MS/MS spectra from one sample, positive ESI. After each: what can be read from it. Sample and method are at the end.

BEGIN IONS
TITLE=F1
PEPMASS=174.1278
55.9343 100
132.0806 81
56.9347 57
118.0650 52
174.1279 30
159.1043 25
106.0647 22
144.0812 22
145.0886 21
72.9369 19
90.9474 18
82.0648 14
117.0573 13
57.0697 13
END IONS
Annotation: Ion C12H16N+, likely [M+H]+ of C12H15N; structure open. Estimated probability 0.80. Eluted at 8.8 min.
Fragment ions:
- 57.0697 C4H9+
- 82.0648 C5H8N+
- 106.0647 C7H8N+
- 117.0573 C8H7N+•
- 118.0650 C8H8N+
- 132.0806 C9H10N+
- 144.0812 C10H10N+
- 145.0886 C10H11N+•
- 159.1043 C11H13N+•
- 174.1279 C12H16N+ precursor
Candidates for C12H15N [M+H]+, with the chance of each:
- 2,2,4-Trimethyl-1,2-dihydroquinoline, CC1=CC(C)(C)Nc2ccccc21: 45%
- 2,2,3-trimethyl-1H-quinoline, CC1=Cc2ccccc2NC1(C)C: 6%
- none of these: 49%

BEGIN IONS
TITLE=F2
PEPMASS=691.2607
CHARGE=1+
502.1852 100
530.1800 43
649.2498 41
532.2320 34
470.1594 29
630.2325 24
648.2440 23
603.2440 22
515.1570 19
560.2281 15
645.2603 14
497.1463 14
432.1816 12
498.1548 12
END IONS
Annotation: Tentative formulas, best first: C35H39N4O11+ (score 0.16, explains 93%). Precursor loses C2H2O to 649.2498. Eluted at 8.5 min.

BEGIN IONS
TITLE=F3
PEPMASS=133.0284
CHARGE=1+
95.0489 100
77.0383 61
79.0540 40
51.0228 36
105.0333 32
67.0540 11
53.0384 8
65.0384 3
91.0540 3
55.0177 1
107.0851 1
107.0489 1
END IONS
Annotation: Ion formula C8H5O2+; adduct and structure open. Much of the strong signal is not assigned to this ion. Eluted at 8.6 min.

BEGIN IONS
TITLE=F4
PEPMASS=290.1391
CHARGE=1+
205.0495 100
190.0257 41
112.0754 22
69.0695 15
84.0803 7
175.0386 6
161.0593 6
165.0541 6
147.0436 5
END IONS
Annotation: Tentatively COc1cc2c(cc1C=CC(=O)N1CCCCC1)OCO2 or a related isomer (C16H19NO4, [M+H]+). Estimated probability 0.52. Eluted at 8.5 min.
Fragment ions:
- 69.0695 C5H9+
- 84.0803 C5H10N+
- 112.0754 C6H10NO+
- 147.0436 C9H7O2+
- 161.0593 C10H9O2+
- 165.0541 C9H9O3+
- 175.0386 C10H7O3+
- 190.0257 C10H6O4+•
- 205.0495 C11H9O4+
Candidates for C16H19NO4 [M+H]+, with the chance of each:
- COc1cc2c(cc1C=CC(=O)N1CCCCC1)OCO2: 40%
- COc1cc(C=CC(=O)N2CCCCC2)cc2c1OCO2: 4%
- none of these: 56%

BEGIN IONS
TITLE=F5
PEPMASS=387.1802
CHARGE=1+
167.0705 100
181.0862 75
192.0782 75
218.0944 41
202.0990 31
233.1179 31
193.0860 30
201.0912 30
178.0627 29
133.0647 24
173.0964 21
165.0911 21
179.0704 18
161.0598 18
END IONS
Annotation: Ion C22H27O6+, likely [M+H]+ of C22H26O6; structure open. Estimated probability 0.82. Eluted at 9.3 min.
Fragment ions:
- 133.0647 C9H9O+
- 161.0598 C10H9O2+
- 165.0911 C10H13O2+
- 167.0705 C9H11O3+
- 173.0964 C12H13O+
- 178.0627 C10H10O3+•
- 179.0704 C10H11O3+
- 181.0862 C10H13O3+
- 192.0782 C11H12O3+•
- 193.0860 C11H13O3+
- 201.0912 C13H13O2+
- 202.0990 C13H14O2+•

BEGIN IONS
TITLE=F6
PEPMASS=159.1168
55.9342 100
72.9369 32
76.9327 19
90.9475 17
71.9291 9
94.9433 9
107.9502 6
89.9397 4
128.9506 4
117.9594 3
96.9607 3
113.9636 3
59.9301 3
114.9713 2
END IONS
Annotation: Reads as inorganic or metal-containing ion. Estimated probability 0.80. Eluted at 8.6 min.

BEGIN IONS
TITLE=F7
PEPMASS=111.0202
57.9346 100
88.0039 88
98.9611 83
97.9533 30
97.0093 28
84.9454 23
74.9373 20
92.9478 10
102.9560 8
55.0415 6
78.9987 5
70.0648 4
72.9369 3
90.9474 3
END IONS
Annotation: Reads as inorganic or metal-containing ion. Estimated probability 0.80. Eluted at 8.0 min.

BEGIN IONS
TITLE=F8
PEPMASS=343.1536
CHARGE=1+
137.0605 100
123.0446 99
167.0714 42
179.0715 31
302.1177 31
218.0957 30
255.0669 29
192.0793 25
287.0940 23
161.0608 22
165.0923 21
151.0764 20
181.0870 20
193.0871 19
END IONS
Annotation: Ion formula C20H23O5+; adduct and structure open. A better scan would help confirm this. Eluted at 8.5 min.

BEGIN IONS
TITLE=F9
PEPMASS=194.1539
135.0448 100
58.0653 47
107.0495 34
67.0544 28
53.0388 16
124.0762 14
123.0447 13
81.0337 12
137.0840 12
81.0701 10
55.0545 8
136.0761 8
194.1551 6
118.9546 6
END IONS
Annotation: Tentative composition C12H20NO+. Estimated probability 0.81. Eluted at 8.2 min.
Fragment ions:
- 53.0388 C4H5+
- 55.0545 C4H7+
- 58.0653 C3H8N+
- 67.0544 C5H7+
- 81.0337 C5H5O+
- 81.0701 C6H9+
- 107.0495 C7H7O+
- 124.0762 C7H10NO+
- 136.0761 C8H10NO+
- 137.0840 C8H11NO+•
- 194.1551 C12H20NO+ precursor

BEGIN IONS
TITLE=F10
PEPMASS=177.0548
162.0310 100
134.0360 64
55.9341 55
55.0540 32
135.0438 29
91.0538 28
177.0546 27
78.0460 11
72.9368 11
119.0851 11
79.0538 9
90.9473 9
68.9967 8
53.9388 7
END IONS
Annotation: Ion C10H9O3+, likely [M+H]+ of C10H8O3; structure open. Estimated probability 0.78. Eluted at 8.6 min.
Fragment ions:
- 68.9967 C3HO2+
- 78.0460 C6H6+•
- 79.0538 C6H7+
- 91.0538 C7H7+
- 134.0360 C8H6O2+•
- 135.0438 C8H7O2+
- 162.0310 C9H6O3+•
- 177.0546 C10H9O3+ precursor

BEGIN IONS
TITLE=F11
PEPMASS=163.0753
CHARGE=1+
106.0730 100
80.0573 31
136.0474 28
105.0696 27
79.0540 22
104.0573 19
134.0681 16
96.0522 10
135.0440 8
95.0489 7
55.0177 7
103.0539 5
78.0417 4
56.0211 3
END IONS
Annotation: Ion C10H11O2+, likely [M+H]+ of C10H10O2; structure open. Much of the strong signal is not assigned to this ion. Eluted at 8.6 min.

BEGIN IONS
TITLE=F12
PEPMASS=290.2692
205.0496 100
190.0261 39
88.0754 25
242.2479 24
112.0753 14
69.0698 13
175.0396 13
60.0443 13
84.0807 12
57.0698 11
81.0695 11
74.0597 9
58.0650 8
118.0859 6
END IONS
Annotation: Ion formula C16H36NO3+; adduct and structure open. A better scan would help confirm this. Much of the strong signal is not assigned to this ion. Eluted at 9.1 min.

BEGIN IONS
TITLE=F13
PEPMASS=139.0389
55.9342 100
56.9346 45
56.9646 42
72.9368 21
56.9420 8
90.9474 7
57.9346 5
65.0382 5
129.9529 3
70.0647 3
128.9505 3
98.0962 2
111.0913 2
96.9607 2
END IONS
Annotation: Tentative composition C7H7O3+. May be an in-source fragment. Much of the strong signal is not assigned to this ion. Eluted at 8.0 min.

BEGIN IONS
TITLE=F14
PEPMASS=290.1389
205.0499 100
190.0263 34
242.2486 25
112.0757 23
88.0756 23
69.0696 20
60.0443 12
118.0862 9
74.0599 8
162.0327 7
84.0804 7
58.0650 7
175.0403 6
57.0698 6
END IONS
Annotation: Tentatively COc1cc2c(cc1C=CC(=O)N1CCCCC1)OCO2 or a related isomer (C16H19NO4, [M+H]+). Estimated probability 0.52. Eluted at 9.1 min.
Fragment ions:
- 57.0698 C4H9+
- 58.0650 C3H8N+
- 60.0443 C2H6NO+
- 69.0696 C5H9+
- 74.0599 C3H8NO+
- 84.0804 C5H10N+
- 88.0756 C4H10NO+
- 112.0757 C6H10NO+
- 118.0862 C5H12NO2+
- 190.0263 C10H6O4+•
- 205.0499 C11H9O4+
Candidates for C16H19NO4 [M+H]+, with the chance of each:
- COc1cc2c(cc1C=CC(=O)N1CCCCC1)OCO2: 38%
- COc1cc(C=CC(=O)N2CCCCC2)cc2c1OCO2: 4%
- none of these: 58%

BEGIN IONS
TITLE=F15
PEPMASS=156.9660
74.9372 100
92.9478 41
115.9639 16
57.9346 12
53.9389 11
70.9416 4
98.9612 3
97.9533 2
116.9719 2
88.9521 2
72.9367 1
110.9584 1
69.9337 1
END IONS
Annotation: Reads as inorganic or metal-containing ion. Estimated probability 0.80. Eluted at 8.9 min.

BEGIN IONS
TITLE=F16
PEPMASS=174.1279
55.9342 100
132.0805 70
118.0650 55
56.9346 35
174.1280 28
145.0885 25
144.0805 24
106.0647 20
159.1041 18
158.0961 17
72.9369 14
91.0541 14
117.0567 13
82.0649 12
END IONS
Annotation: Ion C12H16N+, likely [M+H]+ of C12H15N; structure open. Estimated probability 0.79. Eluted at 9.2 min.
Fragment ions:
- 82.0649 C5H8N+
- 91.0541 C7H7+
- 106.0647 C7H8N+
- 117.0567 C8H7N+•
- 118.0650 C8H8N+
- 132.0805 C9H10N+
- 144.0805 C10H10N+
- 145.0885 C10H11N+•
- 158.0961 C11H12N+
- 159.1041 C11H13N+•
- 174.1280 C12H16N+ precursor
Candidates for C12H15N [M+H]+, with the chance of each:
- 2,2,4-Trimethyl-1,2-dihydroquinoline, CC1=CC(C)(C)Nc2ccccc21: 45%
- 2,2,3-trimethyl-1H-quinoline, CC1=Cc2ccccc2NC1(C)C: 6%
- none of these: 49%

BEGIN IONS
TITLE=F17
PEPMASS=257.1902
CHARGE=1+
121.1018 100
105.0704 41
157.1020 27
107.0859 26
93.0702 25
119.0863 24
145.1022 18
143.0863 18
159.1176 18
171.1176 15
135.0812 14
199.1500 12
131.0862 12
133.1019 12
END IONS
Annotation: Tentative composition C18H25O+. This ion alone may not settle the call. Estimated probability 0.90. Eluted at 9.4 min.
Fragment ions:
- 93.0702 C7H9+
- 105.0704 C8H9+
- 107.0859 C8H11+
- 121.1018 C9H13+
- 131.0862 C10H11+
- 133.1019 C10H13+

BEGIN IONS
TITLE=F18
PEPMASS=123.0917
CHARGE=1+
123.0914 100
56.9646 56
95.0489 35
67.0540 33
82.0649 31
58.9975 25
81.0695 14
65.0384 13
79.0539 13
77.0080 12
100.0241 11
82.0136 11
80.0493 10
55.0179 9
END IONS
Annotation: By mass alone: 82.0649 C5H8N+, 81.0695 C6H9+, 80.0493 C5H6N+, 79.0539 C6H7+, 67.0540 C5H7+, 65.0384 C5H5+. Eluted at 9.3 min.

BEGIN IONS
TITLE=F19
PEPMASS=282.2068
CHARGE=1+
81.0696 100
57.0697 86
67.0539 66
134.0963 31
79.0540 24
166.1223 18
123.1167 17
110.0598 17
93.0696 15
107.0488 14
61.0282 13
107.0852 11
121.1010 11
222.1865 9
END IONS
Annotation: Ion C16H28NO3+, likely [M+H]+ of C16H27NO3; structure open. Estimated probability 0.89. Eluted at 9.4 min.
Fragment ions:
- 57.0697 C4H9+
- 61.0282 C2H5O2+
- 67.0539 C5H7+
- 79.0540 C6H7+
- 81.0696 C6H9+
- 93.0696 C7H9+
- 107.0488 C7H7O+
- 107.0852 C8H11+
- 110.0598 C6H8NO+
- 121.1010 C9H13+
- 123.1167 C9H15+
- 134.0963 C9H12N+
- 166.1223 C10H16NO+

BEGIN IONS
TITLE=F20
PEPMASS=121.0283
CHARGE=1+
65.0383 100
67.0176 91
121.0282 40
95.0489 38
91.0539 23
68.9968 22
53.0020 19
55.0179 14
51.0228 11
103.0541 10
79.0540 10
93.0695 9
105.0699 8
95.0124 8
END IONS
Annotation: Ion C7H5O2+, likely [M+H]+ of C7H4O2; structure open. Estimated probability 0.84. Eluted at 8.7 min.
Fragment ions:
- 51.0228 C4H3+
- 53.0020 C3HO+
- 55.0179 C3H3O+
- 65.0383 C5H5+
- 67.0176 C4H3O+
- 68.9968 C3HO2+
- 95.0124 C5H3O2+
- 121.0282 C7H5O2+ precursor
Candidates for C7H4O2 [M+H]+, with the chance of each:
- C#Cc1cc(=O)cco1 (in silico): 7%
- C#Cc1coccc1=O (in silico): 4%
- 5-hydroxyhept-4-en-1,6-diyn-3-one, C#CC(=O)C=C(O)C#C: 3%
- none of these: 86%

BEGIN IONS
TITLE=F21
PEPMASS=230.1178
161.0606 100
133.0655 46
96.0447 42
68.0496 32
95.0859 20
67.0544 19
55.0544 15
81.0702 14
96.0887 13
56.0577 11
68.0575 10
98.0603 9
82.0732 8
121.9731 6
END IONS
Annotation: Ion formula C14H16NO2+; adduct and structure open. A better scan would help confirm this. Estimated probability 0.98. Eluted at 8.4 min.
Fragment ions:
- 55.0544 C4H7+
- 67.0544 C5H7+
- 68.0496 C4H6N+
- 81.0702 C6H9+
- 95.0859 C7H11+
- 96.0447 C5H6NO+
- 98.0603 C5H8NO+
- 133.0655 C9H9O+

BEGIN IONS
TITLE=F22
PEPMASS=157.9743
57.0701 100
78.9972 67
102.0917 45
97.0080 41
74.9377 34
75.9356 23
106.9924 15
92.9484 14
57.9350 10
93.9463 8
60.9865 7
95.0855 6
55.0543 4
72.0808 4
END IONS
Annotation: No confident match or formula. Eluted at 8.7 min.

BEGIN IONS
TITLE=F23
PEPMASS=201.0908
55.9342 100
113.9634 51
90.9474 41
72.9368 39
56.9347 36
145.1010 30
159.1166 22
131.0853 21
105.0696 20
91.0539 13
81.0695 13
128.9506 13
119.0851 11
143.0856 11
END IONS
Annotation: Tentative composition C13H13O2+. A better scan would help confirm this. Much of the strong signal is not assigned to this ion. Eluted at 8.7 min.

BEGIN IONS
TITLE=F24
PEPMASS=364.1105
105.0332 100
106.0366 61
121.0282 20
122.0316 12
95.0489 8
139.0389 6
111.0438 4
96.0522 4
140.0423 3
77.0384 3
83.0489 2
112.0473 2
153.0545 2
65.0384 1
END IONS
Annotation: Tentative formulas, best first: C17H16F2N3O4+ (score 0.76, explains 93%). Top candidate: [M+H]+ of C17H15F2N3O4. Assuming C17H16F2N3O4+: main product ions: 121.0282 C7H5O2+, 111.0438 C6H7O2+, 105.0332 C7H5O+, 95.0489 C6H7O+. Eluted at 8.7 min.

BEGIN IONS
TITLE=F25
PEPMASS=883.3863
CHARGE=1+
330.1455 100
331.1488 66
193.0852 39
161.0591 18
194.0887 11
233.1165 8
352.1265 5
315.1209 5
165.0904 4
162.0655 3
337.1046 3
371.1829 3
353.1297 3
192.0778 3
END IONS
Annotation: Tentative composition C48H60NaO14+. This ion alone may not settle the call. Estimated probability 0.54. Eluted at 9.1 min.
Fragment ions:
- 161.0591 C10H9O2+
- 165.0904 C10H13O2+
- 193.0852 C11H13O3+
- 233.1165 C14H17O3+
- 315.1209 C18H19O5+
- 330.1455 C19H22O5+•
- 331.1488 C26H19+

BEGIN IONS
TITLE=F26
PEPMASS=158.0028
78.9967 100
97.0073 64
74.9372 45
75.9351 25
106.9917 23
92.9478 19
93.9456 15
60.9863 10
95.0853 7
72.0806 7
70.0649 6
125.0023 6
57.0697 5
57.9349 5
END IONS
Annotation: Unassigned. Eluted at 8.0 min.

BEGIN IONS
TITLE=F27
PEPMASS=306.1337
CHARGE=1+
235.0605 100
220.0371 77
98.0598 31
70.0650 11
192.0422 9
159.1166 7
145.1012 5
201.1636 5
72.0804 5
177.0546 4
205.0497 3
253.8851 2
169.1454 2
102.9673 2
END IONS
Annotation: Tentatively COc1c(C=CC(=O)N2CCCC2)cc2c(c1OC)OCO2 or a related isomer (C16H19NO5, [M+H]+). Estimated probability 0.51. Eluted at 8.0 min.
Fragment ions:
- 70.0650 C4H8N+
- 72.0804 C4H10N+
- 98.0598 C5H8NO+
- 145.1012 C11H13+
- 159.1166 C12H15+
- 220.0371 C11H8O5+•
- 235.0605 C12H11O5+
Candidates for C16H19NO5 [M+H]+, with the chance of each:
- COc1c(C=CC(=O)N2CCCC2)cc2c(c1OC)OCO2: 29%
- COc1cc(C=CC(=O)N2CCCC2)c(OC)c2c1OCO2: 29%
- none of these: 42%

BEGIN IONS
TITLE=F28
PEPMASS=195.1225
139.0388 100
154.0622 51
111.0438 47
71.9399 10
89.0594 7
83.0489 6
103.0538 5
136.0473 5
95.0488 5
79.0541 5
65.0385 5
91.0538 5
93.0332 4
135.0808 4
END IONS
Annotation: Tentative composition C8H19O5+. Much of the strong signal is not assigned to this ion. Eluted at 8.0 min.

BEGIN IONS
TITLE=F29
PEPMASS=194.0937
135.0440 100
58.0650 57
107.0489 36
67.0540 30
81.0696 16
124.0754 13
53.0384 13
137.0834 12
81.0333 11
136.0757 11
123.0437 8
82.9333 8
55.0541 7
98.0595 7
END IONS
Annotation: By mass alone: 136.0757 C8H10NO+, 124.0754 C7H10NO+, 123.0437 C7H7O2+, 107.0489 C7H7O+, 98.0595 C5H8NO+, 81.0696 C6H9+, 81.0333 C5H5O+, 67.0540 C5H7+, 58.0650 C3H8N+, 55.0541 C4H7+, 53.0384 C4H5+. Eluted at 8.2 min.

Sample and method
Organism: Piper
Instrument: Orbitrap ID-X
Preparation in this study: Leaf tissue extracted with ethanol/water (75:25); LC-HRMS on Orbitrap ID-X, dd-MS2 acquisition, 1 uL injection.
Extract: ethanol/water 75:25
Method: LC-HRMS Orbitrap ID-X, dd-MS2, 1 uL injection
Material: leaf
Study: Piper Plants LC-HRMS Screening
